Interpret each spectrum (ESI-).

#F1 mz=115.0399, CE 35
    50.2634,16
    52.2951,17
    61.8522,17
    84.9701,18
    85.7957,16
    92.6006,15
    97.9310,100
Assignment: Composition C5H7O3-; not identified further. A better scan would help confirm this. Much of the strong signal is not assigned to this ion. The spectrum may be mixed. It comes off at 214 s.

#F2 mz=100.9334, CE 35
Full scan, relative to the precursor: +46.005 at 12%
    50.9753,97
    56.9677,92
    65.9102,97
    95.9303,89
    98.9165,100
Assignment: Likely inorganic or metal-containing ion. It comes off at 215 s.

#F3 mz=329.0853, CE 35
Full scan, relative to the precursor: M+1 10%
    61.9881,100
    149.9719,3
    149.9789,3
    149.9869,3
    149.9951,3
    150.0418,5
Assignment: No annotation. It comes off at 230 s.

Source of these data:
Organism: Homo sapiens
Acquired on: Thermo Fusion Tribrid Orbitrap
Study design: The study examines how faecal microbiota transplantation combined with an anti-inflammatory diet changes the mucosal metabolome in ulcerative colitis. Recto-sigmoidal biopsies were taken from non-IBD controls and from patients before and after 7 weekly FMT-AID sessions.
Material: colon biopsy
Clinical group: non-IBD control
Treatment: none (non-IBD control)
Sample: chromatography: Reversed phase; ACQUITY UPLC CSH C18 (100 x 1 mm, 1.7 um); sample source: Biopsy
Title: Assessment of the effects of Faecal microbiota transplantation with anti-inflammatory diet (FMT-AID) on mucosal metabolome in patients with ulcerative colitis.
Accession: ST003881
